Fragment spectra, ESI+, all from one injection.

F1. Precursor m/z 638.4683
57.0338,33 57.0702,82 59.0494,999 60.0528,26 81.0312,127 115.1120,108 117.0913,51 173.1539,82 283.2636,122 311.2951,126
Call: By mass alone: 173.1539 C10H21O2+, 117.0913 C6H13O2+, 115.1120 C7H15O+, 59.0494 C3H7O+, 57.0702 C4H9+. Formula candidates: C42H60N3O2+ (74% of fragment height). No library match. tR 1330 s.

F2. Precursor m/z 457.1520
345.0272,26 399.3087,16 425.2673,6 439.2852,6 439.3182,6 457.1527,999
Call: Best ion formula, uncertain: C24H26ClN2O5+. tR 1229 s.

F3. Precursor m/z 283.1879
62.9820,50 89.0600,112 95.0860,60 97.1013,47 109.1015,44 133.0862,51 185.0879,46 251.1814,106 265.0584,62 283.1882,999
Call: Best ion formula, uncertain: C14H28NaO4+. The call may need more than this one scan. tR 1279 s.

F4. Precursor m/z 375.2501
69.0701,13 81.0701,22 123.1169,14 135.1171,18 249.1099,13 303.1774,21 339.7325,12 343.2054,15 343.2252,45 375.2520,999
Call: Losses from the precursor: CH4O to 343.2252. By mass alone: 135.1171 C10H15+, 123.1169 C9H15+, 81.0701 C6H9+, 69.0701 C5H9+. Formula: undetermined. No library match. tR 1222 s.

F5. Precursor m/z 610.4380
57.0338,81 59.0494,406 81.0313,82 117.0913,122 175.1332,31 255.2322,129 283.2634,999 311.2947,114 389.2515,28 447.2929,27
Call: By mass alone: 117.0913 C6H13O2+, 59.0494 C3H7O+, 57.0338 C3H5O+. Formula: undetermined. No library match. tR 1236 s.

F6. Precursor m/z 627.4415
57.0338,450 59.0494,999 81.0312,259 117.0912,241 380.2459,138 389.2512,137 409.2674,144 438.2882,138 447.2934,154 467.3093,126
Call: By mass alone: 117.0912 C6H13O2+, 59.0494 C3H7O+, 57.0338 C3H5O+. Formula: undetermined. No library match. tR 1340 s.

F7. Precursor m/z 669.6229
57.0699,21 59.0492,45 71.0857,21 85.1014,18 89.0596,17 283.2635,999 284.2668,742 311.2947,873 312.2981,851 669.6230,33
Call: Best ion formula, uncertain: C41H82NO5+. tR 1260 s.

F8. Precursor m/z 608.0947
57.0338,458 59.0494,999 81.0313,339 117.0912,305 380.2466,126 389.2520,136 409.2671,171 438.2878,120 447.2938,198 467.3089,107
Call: By mass alone: 117.0912 C6H13O2+, 59.0494 C3H7O+, 57.0338 C3H5O+. Formula: undetermined. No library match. tR 1331 s.

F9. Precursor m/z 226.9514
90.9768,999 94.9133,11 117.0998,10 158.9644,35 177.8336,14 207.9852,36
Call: Reads as inorganic or metal-containing ion. Confidence 0.65. tR 1347 s.

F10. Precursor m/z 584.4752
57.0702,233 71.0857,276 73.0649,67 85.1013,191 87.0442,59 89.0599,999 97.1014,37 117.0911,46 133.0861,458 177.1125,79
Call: [M+NH4]+ of C30H62O9; a weak lead is CCCCCCCCCCCCCCOCCOCCOCCOCCOCCOCCOCCOCCO or something close to it. Class: Organooxygen compounds. Confidence 0.61. tR 1303 s.
Chance of each structure for C30H62O9 [M+NH4]+: CCCCCCCCCCCCCCOCCOCCOCCOCCOCCOCCOCCOCCO: 61%; not listed: 39%
Peak formulas, by exact mass: 177.1125 C8H17O4+; 133.0861 C6H13O3+; 117.0911 C6H13O2+; 89.0599 C4H9O2+; 87.0442 C4H7O2+; 85.1013 C6H13+; 73.0649 C4H9O+; 71.0857 C5H11+; 57.0702 C4H9+

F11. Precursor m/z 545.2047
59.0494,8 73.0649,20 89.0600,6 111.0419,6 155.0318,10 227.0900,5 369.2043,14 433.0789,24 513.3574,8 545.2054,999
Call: By mass alone: 89.0600 C4H9O2+, 73.0649 C4H9O+, 59.0494 C3H7O+. Formula: undetermined. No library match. tR 1225 s.

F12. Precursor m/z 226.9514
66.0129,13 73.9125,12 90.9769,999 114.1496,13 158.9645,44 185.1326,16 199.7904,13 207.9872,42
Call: Likely salt cluster ion: C3HO4F3Na3+. Confidence 0.97. tR 1292 s.

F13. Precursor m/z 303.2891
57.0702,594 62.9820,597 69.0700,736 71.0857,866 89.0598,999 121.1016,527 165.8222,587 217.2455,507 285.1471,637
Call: Likely formula C18H38O3 ([M+H]+, ion C18H39O3+). Confidence 0.87. tR 1312 s.
Chance of each structure for C18H38O3 [M+H]+: 2-(2-tetradecoxyethoxy)ethanol, CCCCCCCCCCCCCCOCCOCCO: 46%; 1-[2-(2-heptoxyethoxy)ethoxy]heptane, CCCCCCCOCCOCCOCCCCCCC: 6%; 2-methoxy-3-tetradecoxypropan-1-ol, CCCCCCCCCCCCCCOCC(CO)OC: 5%; not listed: 43%
Peak formulas, by exact mass: 121.1016 C9H13+; 71.0857 C5H11+; 69.0700 C5H9+; 57.0702 C4H9+

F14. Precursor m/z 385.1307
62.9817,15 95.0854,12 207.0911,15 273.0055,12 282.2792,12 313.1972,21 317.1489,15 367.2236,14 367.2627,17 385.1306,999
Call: By mass alone: 95.0854 C7H11+. Formula: undetermined. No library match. tR 1215 s.

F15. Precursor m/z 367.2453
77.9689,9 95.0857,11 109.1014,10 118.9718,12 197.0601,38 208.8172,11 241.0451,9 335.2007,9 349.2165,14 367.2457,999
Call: By mass alone: 109.1014 C8H13+, 95.0857 C7H11+. Formula: undetermined. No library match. tR 1226 s.

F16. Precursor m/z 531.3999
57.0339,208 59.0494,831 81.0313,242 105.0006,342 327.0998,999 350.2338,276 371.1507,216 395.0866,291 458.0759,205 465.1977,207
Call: By mass alone: 59.0494 C3H7O+, 57.0339 C3H5O+. Formula: undetermined. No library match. tR 1291 s.

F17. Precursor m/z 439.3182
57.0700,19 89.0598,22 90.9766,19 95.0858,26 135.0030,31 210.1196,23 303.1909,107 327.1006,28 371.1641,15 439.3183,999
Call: By mass alone: 95.0858 C7H11+, 89.0598 C4H9O2+, 57.0700 C4H9+. Formula: undetermined. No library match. tR 1311 s.

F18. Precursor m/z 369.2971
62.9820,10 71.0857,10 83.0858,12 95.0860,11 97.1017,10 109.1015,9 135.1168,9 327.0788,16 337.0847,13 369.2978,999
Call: Best ion formula, uncertain: C20H42NaO4+. This ion alone may not settle the call. tR 1258 s.

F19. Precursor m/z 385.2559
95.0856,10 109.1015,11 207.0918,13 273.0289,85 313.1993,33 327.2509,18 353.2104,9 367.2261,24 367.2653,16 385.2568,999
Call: Best ion formula, uncertain: C19H38NaO6+. This ion alone may not settle the call. tR 1208 s.

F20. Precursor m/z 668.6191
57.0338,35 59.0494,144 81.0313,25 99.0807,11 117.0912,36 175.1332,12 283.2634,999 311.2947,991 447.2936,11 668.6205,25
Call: Best ion formula, uncertain: C41H82NO5+. tR 1259 s.
Peak formulas, by exact mass: 668.6205 C41H82NO5+ (precursor); 311.2947 C20H39O2+; 283.2634 C18H35O2+; 59.0494 C3H7O+

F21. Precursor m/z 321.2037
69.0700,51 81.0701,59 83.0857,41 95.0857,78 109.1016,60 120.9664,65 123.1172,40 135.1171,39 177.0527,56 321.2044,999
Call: By mass alone: 135.1171 C10H15+, 123.1172 C9H15+, 109.1016 C8H13+, 95.0857 C7H11+, 83.0857 C6H11+, 81.0701 C6H9+, 69.0700 C5H9+. Formula: undetermined. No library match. tR 1209 s.

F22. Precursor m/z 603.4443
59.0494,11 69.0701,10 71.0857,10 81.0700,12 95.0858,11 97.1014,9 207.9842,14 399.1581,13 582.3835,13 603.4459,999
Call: Likely formula C31H64O9 ([M+Na]+, ion C31H64NaO9+). Class: Organooxygen compounds. This ion alone may not settle the call. Confidence 0.82. tR 1271 s.
Peak formulas, by exact mass: 603.4459 C31H64NaO9+ (precursor); 97.1014 C7H13+; 95.0858 C7H11+; 81.0700 C6H9+; 71.0857 C5H11+; 69.0701 C5H9+; 59.0494 C3H7O+

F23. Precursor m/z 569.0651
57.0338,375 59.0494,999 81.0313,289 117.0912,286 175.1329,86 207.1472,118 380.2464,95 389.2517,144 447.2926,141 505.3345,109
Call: By mass alone: 117.0912 C6H13O2+, 59.0494 C3H7O+, 57.0338 C3H5O+. Formula: undetermined. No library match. tR 1312 s.

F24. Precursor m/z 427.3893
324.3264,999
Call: Likely formula C25H50N2O3 ([M+H]+, ion C25H51N2O3+). A better scan would help confirm this. Confidence 0.73. tR 1306 s.
Chance of each structure for C25H50N2O3 [M+H]+: carboxymethyl-dimethyl-[3-(octadecanoylamino)propyl]azanium, CCCCCCCCCCCCCCCCCC(=O)NCCC[N+](C)(C)CC(=O)[O-]: 34%; CC(C)CCCCCCCCCCCCCCC(=O)NCCC[N+](C)(C)CC(=O)[O-]: 5%; not listed: 61%
Peak formulas, by exact mass: 324.3264 C21H42NO+

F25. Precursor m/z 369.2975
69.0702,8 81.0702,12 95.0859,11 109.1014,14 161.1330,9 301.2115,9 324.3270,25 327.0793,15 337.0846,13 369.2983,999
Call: The ion is C20H42NaO4+. This ion alone may not settle the call. tR 1318 s.

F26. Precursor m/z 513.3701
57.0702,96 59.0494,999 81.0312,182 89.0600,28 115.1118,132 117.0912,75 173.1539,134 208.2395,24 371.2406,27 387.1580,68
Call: By mass alone: 173.1539 C10H21O2+, 117.0912 C6H13O2+, 115.1118 C7H15O+, 59.0494 C3H7O+, 57.0702 C4H9+. Formula candidates: C31H49N2O4+ (62% of fragment height). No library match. tR 1280 s.

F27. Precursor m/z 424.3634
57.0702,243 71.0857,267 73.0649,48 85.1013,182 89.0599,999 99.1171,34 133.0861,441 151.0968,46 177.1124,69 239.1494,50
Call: [M+NH4]+ of C22H46O6; a weak lead is Laureth-5, CCCCCCCCCCCCOCCOCCOCCOCCOCCO or something close to it. Class: Organooxygen compounds. Confidence 0.69. tR 1247 s.
Chance of each structure for C22H46O6 [M+NH4]+: Laureth-5, CCCCCCCCCCCCOCCOCCOCCOCCOCCO: 69%; CCCCCC(C)CCCCCOCCOCCOCCOCCOCCO: 7%; CCCCCCCCC(C)CCOCCOCCOCCOCCOCCO: 6%; CCCCCCC(C)CCCCOCCOCCOCCOCCOCCO: 3%; not listed: 15%
Peak formulas, by exact mass: 239.1494 C10H23O6+; 151.0968 C6H15O4+; 85.1013 C6H13+; 73.0649 C4H9O+; 71.0857 C5H11+; 57.0702 C4H9+

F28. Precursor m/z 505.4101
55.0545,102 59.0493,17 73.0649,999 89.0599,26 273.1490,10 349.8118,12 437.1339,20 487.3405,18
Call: Formula candidates: C28H57O7+ (82% of fragment height). If right, neutral C28H56O7, [M+H]+. Under C28H57O7+: fragment formulas: 73.0649 C4H9O+, 55.0545 C4H7+. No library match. tR 1216 s.

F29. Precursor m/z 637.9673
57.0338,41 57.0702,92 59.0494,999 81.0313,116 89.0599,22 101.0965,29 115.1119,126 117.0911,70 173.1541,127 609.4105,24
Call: By mass alone: 173.1541 C10H21O2+, 117.0911 C6H13O2+, 115.1119 C7H15O+, 59.0494 C3H7O+, 57.0702 C4H9+. Formula: undetermined. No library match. tR 1330 s.

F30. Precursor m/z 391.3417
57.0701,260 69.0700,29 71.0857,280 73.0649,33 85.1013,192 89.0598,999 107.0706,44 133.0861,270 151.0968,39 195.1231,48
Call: [M+H]+ of C22H46O5; a weak lead is 2-[2-[2-(2-tetradecoxyethoxy)ethoxy]ethoxy]ethanol, CCCCCCCCCCCCCCOCCOCCOCCOCCO or something close to it. Class: Organooxygen compounds. Confidence 0.65. tR 1309 s.
Chance of each structure for C22H46O5 [M+H]+: 2-[2-[2-(2-tetradecoxyethoxy)ethoxy]ethoxy]ethanol, CCCCCCCCCCCCCCOCCOCCOCCOCCO: 65%; not listed: 35%
Peak formulas, by exact mass: 195.1231 C8H19O5+; 107.0706 C4H11O3+; 85.1013 C6H13+; 71.0857 C5H11+; 57.0701 C4H9+

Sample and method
MS platform: Q Exactive HF
Method: LC-HRMS Q Exactive HF, positive mode
Extract: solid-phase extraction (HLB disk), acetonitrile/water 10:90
Setting: river, Luxembourg monitoring
Material: river surface water
Data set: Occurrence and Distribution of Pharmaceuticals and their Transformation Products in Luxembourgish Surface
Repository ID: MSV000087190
